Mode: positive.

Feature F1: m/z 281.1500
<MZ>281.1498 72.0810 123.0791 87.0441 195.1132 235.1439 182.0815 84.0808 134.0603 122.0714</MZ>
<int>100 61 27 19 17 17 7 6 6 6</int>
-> Ion formula C14H21N2O4+; adduct and structure open. Likely class: Carboxylic acids and derivatives. This scan alone may not settle the call. RT 0.5 min.
Possible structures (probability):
  C[N+](C)(C)CC(=O)NC(Cc1ccc(O)cc1)C(=O)O as [M]+, p=30%
  Val-Tyr, CC(C)C(N)C(=O)NC(Cc1ccc(O)cc1)C(=O)O as [M+H]+, p=8%
  not listed, p=62%
Fragment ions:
  72.0810 C4H10N+
  84.0808 C5H10N+ (C9H11NO4 lost)
  87.0441 C4H7O2+ (C10H14N2O2 lost)
  134.0603 C8H8NO+ (C6H13NO3 lost)
  182.0815 C9H12NO3+ (C5H9NO lost)
  195.1132 C10H15N2O2+ (C4H6O2 lost)
  235.1439 C13H19N2O2+ (CH2O2 lost)
  281.1498 C14H21N2O4+ (precursor)

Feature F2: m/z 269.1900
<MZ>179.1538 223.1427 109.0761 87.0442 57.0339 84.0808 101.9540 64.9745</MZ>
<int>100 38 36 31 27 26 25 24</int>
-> Small ions: 57.0339 C3H5O+. RT 0.6 min.

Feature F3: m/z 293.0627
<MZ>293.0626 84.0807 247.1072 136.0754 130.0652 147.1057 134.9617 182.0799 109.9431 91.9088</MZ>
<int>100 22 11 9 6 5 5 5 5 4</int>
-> Small ions: 130.0652 C9H8N+, 84.0807 C5H10N+. Often a marker: 130.0652 (indole methylene), 84.0807 (lysine or pipecolate immonium); isomers are possible. RT 0.6 min.

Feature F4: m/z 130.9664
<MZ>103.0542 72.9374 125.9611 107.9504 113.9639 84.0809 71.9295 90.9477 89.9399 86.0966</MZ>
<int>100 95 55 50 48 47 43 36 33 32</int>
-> Likely iron adduct ion: FeC2H5NO2+. RT 0.6 min.

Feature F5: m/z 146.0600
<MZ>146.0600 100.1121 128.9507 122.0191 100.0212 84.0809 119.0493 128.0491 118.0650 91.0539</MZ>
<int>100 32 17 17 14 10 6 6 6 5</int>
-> Ion formula C9H8NO+; adduct and structure open. RT 0.6 min.

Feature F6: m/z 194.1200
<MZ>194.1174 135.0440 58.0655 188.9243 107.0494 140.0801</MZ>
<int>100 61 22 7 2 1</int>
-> C11H16NO2+; most likely C11H15NO2 as [M+H]+. No structure assigned. RT 0.6 min.
Possible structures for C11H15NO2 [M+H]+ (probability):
  Butyl 4-aminobenzoate, CCCCOC(=O)c1ccc(N)cc1, p=30%
  pentyl pyridine-4-carboxylate, CCCCCOC(=O)c1ccncc1, p=7%
  not listed, p=63%
Fragment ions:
  58.0655 C3H8N+ (C8H8O2 lost)
  135.0440 C8H7O2+ (C3H9N lost)
  194.1174 C11H16NO2+ (precursor)

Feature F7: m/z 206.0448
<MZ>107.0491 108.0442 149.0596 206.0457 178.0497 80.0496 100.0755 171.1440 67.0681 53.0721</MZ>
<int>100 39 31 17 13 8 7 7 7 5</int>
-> Tentative composition C10H8NO4+. RT 0.6 min.
Possible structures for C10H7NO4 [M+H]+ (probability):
  xanthurenic acid, O=C(O)c1cc(O)c2cccc(O)c2n1, p=42%
  not listed, p=58%
Fragment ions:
  107.0491 C7H7O+ (C3HNO3 lost)
  108.0442 C6H6NO+ (C4H2O3 lost)
  178.0497 C9H8NO3+ (CO lost)
  206.0457 C10H8NO4+ (precursor)

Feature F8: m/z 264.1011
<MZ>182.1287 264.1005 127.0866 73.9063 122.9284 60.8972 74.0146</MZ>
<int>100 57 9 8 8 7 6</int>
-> Candidate ion formulas, none certain: C9H18N3O4S+ (score 0.28, explains 66%). Small ions: 127.0866 C6H11N2O+. RT 0.6 min.

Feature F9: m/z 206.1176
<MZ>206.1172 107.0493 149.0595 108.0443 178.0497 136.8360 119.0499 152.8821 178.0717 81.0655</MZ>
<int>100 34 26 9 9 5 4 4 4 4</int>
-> C12H16NO2+; most likely C12H15NO2 as [M+H]+. No structure assigned. RT 0.7 min.
Possible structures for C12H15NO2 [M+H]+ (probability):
  N-cyclopropyl-3-(4-hydroxyphenyl)propanamide, O=C(CCc1ccc(O)cc1)NC1CC1, p=46%
  not listed, p=54%
Fragment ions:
  107.0493 C7H7O+ (C5H9NO lost)
  108.0443 C6H6NO+ (C6H10O lost)
  119.0499 C8H7O+ (C4H9NO lost)
  149.0595 C9H9O2+ (C3H7N lost)
  206.1172 C12H16NO2+ (precursor)

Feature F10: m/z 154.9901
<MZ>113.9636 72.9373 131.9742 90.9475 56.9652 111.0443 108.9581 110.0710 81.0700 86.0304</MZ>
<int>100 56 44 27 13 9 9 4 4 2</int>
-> Reads as inorganic or metal-containing ion. RT 0.7 min.

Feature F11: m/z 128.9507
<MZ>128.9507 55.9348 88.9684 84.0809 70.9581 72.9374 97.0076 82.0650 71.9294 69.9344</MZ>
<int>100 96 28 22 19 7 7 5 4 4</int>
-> Reads as inorganic or metal-containing ion. RT 0.7 min.

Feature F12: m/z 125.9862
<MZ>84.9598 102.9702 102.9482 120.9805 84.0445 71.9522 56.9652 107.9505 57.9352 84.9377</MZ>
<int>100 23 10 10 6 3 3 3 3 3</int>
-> Likely calcium adduct ion: CaC3H4NO2+. RT 0.7 min.

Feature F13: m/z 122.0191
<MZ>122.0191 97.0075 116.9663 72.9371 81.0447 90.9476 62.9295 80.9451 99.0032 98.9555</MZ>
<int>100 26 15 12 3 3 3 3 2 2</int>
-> No annotation. RT 0.9 min.

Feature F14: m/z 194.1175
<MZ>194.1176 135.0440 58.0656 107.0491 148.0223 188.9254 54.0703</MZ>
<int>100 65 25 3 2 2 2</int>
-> Tentatively (4-carboxyphenyl)methyl-trimethylazanium, C[N+](C)(C)Cc1ccc(C(=O)O)cc1 (C11H16NO2, [M]+). RT 1.1 min.
Possible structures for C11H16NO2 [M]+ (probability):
  (4-carboxyphenyl)methyl-trimethylazanium, C[N+](C)(C)Cc1ccc(C(=O)O)cc1, p=58%
  (3-carboxyphenyl)methyl-trimethylazanium, C[N+](C)(C)Cc1cccc(C(=O)O)c1, p=6%
  not listed, p=36%
Fragment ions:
  58.0656 C3H8N+ (C8H8O2 lost)
  135.0440 C8H7O2+ (C3H9N lost)
  194.1176 C11H16NO2+ (precursor)

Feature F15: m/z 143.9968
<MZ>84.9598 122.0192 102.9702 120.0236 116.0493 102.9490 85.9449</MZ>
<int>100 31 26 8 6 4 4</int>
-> Reads as inorganic or metal-containing ion. This scan alone may not settle the call. RT 1.1 min.

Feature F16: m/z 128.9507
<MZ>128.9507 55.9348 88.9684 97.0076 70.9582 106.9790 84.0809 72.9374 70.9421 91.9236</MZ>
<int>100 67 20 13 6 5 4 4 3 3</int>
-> Reads as inorganic or metal-containing ion. RT 1.2 min.

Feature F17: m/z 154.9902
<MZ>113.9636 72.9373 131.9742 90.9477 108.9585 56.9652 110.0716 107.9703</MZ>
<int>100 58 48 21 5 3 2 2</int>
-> Reads as inorganic or metal-containing ion. RT 1.3 min.

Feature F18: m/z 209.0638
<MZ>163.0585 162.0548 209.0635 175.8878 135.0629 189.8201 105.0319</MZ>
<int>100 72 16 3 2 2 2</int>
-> Ion formula C10H10NO4+; adduct and structure open. What was isolated is the M+1 isotope of that ion. RT 1.6 min.

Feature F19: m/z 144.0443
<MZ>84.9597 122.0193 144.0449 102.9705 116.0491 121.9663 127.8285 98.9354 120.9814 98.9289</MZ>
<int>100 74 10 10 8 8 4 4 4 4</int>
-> Tentative composition C9H6NO+. This scan alone may not settle the call. RT 1.6 min.

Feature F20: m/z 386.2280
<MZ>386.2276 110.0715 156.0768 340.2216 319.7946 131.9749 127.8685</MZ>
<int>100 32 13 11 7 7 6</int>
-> Tentative composition C18H32N3O6+. Likely class: Carboxylic acids and derivatives. RT 1.6 min.
Fragment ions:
  110.0715 C5H8N3+
  156.0768 C6H10N3O2+
  386.2276 C18H32N3O6+ (precursor)

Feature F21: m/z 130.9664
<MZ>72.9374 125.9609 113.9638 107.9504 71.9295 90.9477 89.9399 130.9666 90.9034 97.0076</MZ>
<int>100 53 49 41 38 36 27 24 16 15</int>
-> Reads as inorganic or metal-containing ion. RT 1.7 min.

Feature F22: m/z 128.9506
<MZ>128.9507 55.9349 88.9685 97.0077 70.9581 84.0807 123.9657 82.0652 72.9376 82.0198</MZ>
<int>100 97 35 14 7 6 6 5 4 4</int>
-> Reads as inorganic or metal-containing ion. RT 1.8 min.

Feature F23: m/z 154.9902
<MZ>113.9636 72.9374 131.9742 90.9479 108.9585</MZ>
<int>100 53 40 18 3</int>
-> Reads as inorganic or metal-containing ion. RT 1.9 min.

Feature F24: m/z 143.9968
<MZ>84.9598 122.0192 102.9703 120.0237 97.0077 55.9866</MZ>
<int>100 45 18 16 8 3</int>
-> Reads as inorganic or metal-containing ion. This scan alone may not settle the call. RT 1.9 min.

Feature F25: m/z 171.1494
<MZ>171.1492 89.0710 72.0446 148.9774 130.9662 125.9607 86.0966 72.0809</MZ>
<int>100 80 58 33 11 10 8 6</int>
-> Tentatively 3-Cyclohexyl-1,1-dimethylurea, CN(C)C(=O)NC1CCCCC1 or a related isomer (C9H18N2O, [M+H]+). RT 2.1 min.
Possible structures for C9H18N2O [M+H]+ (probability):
  3-Cyclohexyl-1,1-dimethylurea, CN(C)C(=O)NC1CCCCC1, p=45%
  not listed, p=55%
Fragment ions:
  72.0446 C3H6NO+ (C6H13N lost)
  72.0809 C4H10N+ (C5H9NO lost)
  86.0966 C5H12N+ (C4H7NO lost)
  89.0710 C3H9N2O+ (C6H10 lost)
  171.1492 C9H19N2O+ (precursor)

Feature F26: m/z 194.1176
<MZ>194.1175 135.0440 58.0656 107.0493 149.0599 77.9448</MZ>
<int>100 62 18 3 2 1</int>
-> Tentatively (4-carboxyphenyl)methyl-trimethylazanium, C[N+](C)(C)Cc1ccc(C(=O)O)cc1 (C11H16NO2, [M]+). RT 2.1 min.
Possible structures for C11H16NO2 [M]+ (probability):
  (4-carboxyphenyl)methyl-trimethylazanium, C[N+](C)(C)Cc1ccc(C(=O)O)cc1, p=58%
  (3-carboxyphenyl)methyl-trimethylazanium, C[N+](C)(C)Cc1cccc(C(=O)O)c1, p=6%
  not listed, p=36%
Fragment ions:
  58.0656 C3H8N+ (C8H8O2 lost)
  107.0493 C7H7O+ (C4H9NO lost)
  135.0440 C8H7O2+ (C3H9N lost)
  194.1175 C11H16NO2+ (precursor)

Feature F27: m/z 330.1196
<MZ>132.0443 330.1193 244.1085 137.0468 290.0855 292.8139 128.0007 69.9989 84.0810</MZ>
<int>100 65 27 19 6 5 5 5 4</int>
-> Unassigned. RT 2.2 min.

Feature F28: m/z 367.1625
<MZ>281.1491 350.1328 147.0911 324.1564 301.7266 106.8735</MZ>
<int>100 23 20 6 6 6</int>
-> Candidate ion formulas, none certain: C19H24N2NaO4+ (score 0.47, explains 64%). Small ions: 147.0911 C9H11N2+. RT 2.2 min.

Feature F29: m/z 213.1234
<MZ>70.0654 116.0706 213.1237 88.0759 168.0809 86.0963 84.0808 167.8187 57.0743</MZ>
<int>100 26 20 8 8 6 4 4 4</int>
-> Tentatively Pro-Pro, O=C(O)C1CCCN1C(=O)C1CCCN1 or a related isomer (C10H16N2O3, [M+H]+). Likely class: Carboxylic acids and derivatives. RT 2.2 min.
Possible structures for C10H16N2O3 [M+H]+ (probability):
  Pro-Pro, O=C(O)C1CCCN1C(=O)C1CCCN1, p=60%
  not listed, p=40%
Fragment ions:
  70.0654 C4H8N+ (C6H9NO3 lost)
  84.0808 C5H10N+ (C5H7NO3 lost)
  86.0963 C5H12N+ (C5H5NO3 lost)
  88.0759 C4H10NO+ (C6H7NO2 lost)
  116.0706 C5H10NO2+ (C5H7NO lost)
  213.1237 C10H17N2O3+ (precursor)

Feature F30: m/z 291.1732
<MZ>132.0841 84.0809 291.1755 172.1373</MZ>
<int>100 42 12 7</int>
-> Tentative composition C13H27N2O3S+. This scan alone may not settle the call. RT 2.2 min.
Fragment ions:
  84.0809 C5H10N+
  132.0841 C6H14NS+ (C7H13NO3 lost)
  291.1755 C13H27N2O3S+ (precursor)

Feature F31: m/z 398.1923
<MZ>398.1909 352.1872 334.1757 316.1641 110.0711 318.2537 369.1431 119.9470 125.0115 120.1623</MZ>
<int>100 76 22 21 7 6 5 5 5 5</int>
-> Tentative composition C18H28N3O7+. RT 2.2 min.
Fragment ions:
  110.0711 C5H8N3+
  316.1641 C14H24N2O6+•
  334.1757 C17H24N3O4+ (CH2O2 + H2O lost)
  352.1872 C17H26N3O5+ (CH2O2 lost)
  398.1909 C18H28N3O7+ (precursor)

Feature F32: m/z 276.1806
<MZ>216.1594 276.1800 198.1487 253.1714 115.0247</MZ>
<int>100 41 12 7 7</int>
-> C13H26NO5+; most likely C13H25NO5 as [M+H]+. No structure assigned. RT 2.3 min.
Fragment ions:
  198.1487 C11H20NO2+ (C2H6O3 lost)
  216.1594 C11H22NO3+ (C2H4O2 lost)
  276.1800 C13H26NO5+ (precursor)

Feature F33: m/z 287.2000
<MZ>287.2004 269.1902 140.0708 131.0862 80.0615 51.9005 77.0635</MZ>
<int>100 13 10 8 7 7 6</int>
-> Tentative composition C19H27O2+. RT 2.3 min.
Possible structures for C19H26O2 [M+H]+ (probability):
  CCCCC1=C2C3=C(C)C(=O)CC3CC2(O)C2CCCC12, p=11%
  CC12CCC3C(=CCC4CC(=O)CCC43C)C1CCC2=O, p=5%
  androst-5-ene-3,17-dione, CC12CCC3C(CC=C4CC(=O)CCC43C)C1CCC2=O, p=4%
  not listed, p=80%
Fragment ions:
  131.0862 C10H11+ (C9H16O2 lost)
  269.1902 C19H25O+ (H2O lost)
  287.2004 C19H27O2+ (precursor)

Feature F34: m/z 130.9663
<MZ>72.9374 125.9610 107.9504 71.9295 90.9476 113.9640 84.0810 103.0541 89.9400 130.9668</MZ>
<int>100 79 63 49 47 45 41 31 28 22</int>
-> Likely iron adduct ion: FeC2H5NO2+. RT 2.3 min.

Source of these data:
Organism: Mus musculus
Acquired on: Q Exactive
Method: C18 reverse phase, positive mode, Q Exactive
Strain: C57BL/6N
Time: day 48
Material: feces
Latitude and longitude as deposited: 40.10 N, 107.25 W
Setting: chronic disruption of rhythms
Social defeat: SD
Treatment: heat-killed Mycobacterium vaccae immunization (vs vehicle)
Title: ONR Primary - Stool
